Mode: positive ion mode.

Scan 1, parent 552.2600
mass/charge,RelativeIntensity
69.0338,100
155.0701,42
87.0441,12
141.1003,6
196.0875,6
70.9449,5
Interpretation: Low-mass fragments fit 155.0701 C8H11O3+, 87.0441 C4H7O2+, 69.0338 C4H5O+. No formula scored well. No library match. Retention 4.7 min.

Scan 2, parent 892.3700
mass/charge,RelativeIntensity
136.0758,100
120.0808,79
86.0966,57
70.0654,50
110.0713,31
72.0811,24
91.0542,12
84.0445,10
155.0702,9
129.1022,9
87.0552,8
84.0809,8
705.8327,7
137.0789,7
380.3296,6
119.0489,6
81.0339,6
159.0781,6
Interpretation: Low-mass fragments fit 155.0702 C8H11O3+, 136.0758 C8H10NO+, 129.1022 C6H13N2O+, 120.0808 C8H10N+, 110.0713 C5H8N3+, 91.0542 C7H7+, 87.0552 C3H7N2O+, 86.0966 C5H12N+, 84.0809 C5H10N+, 84.0445 C4H6NO+, 81.0339 C5H5O+, 72.0811 C4H10N+, 70.0654 C4H8N+. No formula scored well. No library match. Retention 4.8 min.

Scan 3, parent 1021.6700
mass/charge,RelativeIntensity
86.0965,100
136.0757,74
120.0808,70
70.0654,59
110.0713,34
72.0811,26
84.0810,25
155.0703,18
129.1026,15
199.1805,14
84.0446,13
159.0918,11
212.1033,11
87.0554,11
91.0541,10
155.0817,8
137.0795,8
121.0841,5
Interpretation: Low-mass fragments fit 159.0918 C10H11N2+, 155.0817 C7H11N2O2+, 155.0703 C8H11O3+, 136.0757 C8H10NO+, 129.1026 C6H13N2O+, 120.0808 C8H10N+, 110.0713 C5H8N3+, 91.0541 C7H7+, 87.0554 C3H7N2O+, 86.0965 C5H12N+, 84.0810 C5H10N+, 84.0446 C4H6NO+, 72.0811 C4H10N+, 70.0654 C4H8N+. No formula scored well. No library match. Retention 5.1 min.

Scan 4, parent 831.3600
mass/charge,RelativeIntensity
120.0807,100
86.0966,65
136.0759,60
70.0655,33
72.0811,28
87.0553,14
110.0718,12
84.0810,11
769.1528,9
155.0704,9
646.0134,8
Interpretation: Low-mass fragments fit 155.0704 C8H11O3+, 136.0759 C8H10NO+, 120.0807 C8H10N+, 110.0718 C5H8N3+, 87.0553 C3H7N2O+, 86.0966 C5H12N+, 84.0810 C5H10N+, 72.0811 C4H10N+, 70.0655 C4H8N+. No formula scored well. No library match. Retention 5.2 min.

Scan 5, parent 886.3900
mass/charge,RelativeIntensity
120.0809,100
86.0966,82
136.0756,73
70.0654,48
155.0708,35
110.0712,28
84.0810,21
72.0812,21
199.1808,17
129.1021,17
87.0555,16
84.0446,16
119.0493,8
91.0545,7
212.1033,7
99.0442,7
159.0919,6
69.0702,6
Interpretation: Low-mass fragments fit 159.0919 C10H11N2+, 155.0708 C8H11O3+, 136.0756 C8H10NO+, 129.1021 C6H13N2O+, 120.0809 C8H10N+, 110.0712 C5H8N3+, 99.0442 C5H7O2+, 91.0545 C7H7+, 87.0555 C3H7N2O+, 86.0966 C5H12N+, 84.0810 C5H10N+, 84.0446 C4H6NO+, 72.0812 C4H10N+, 70.0654 C4H8N+, 69.0702 C5H9+. No formula scored well. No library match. Retention 5.2 min.

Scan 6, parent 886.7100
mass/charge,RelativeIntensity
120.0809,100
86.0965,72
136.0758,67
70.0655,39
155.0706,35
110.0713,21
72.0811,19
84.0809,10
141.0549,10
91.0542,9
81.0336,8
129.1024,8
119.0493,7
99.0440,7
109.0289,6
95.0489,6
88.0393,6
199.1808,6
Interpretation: Low-mass fragments fit 155.0706 C8H11O3+, 141.0549 C7H9O3+, 136.0758 C8H10NO+, 129.1024 C6H13N2O+, 120.0809 C8H10N+, 110.0713 C5H8N3+, 109.0289 C6H5O2+, 99.0440 C5H7O2+, 95.0489 C6H7O+, 91.0542 C7H7+, 88.0393 C3H6NO2+, 86.0965 C5H12N+, 84.0809 C5H10N+, 81.0336 C5H5O+, 72.0811 C4H10N+, 70.0655 C4H8N+. No formula scored well. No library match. Retention 5.3 min.

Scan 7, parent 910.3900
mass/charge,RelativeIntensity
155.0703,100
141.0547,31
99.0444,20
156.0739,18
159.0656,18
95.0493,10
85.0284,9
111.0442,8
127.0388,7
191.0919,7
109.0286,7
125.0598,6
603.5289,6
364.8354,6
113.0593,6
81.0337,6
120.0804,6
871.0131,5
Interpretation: Low-mass fragments fit 159.0656 C7H11O4+, 155.0703 C8H11O3+, 141.0547 C7H9O3+, 127.0388 C6H7O3+, 125.0598 C7H9O2+, 120.0804 C8H10N+, 113.0593 C6H9O2+, 111.0442 C6H7O2+, 109.0286 C6H5O2+, 99.0444 C5H7O2+, 95.0493 C6H7O+, 85.0284 C4H5O2+, 81.0337 C5H5O+. No formula scored well. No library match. Retention 5.3 min.

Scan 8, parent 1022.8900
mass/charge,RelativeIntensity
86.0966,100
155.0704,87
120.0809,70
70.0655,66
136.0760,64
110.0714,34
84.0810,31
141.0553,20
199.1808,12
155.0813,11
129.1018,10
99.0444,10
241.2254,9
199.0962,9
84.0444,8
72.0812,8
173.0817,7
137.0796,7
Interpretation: Low-mass fragments fit 155.0813 C7H11N2O2+, 155.0704 C8H11O3+, 136.0760 C8H10NO+, 129.1018 C6H13N2O+, 120.0809 C8H10N+, 110.0714 C5H8N3+, 99.0444 C5H7O2+, 86.0966 C5H12N+, 84.0810 C5H10N+, 84.0444 C4H6NO+, 72.0812 C4H10N+, 70.0655 C4H8N+. No formula scored well. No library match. Retention 5.6 min.

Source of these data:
Organism: Homo sapiens
Acquired on: Q Exactive
Preparation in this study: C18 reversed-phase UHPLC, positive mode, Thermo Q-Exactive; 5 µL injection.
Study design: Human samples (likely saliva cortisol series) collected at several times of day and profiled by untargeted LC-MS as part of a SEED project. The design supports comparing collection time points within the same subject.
Time: 16:00
Method: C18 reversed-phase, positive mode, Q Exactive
Data set: SEED - - part 1 Jan 2018
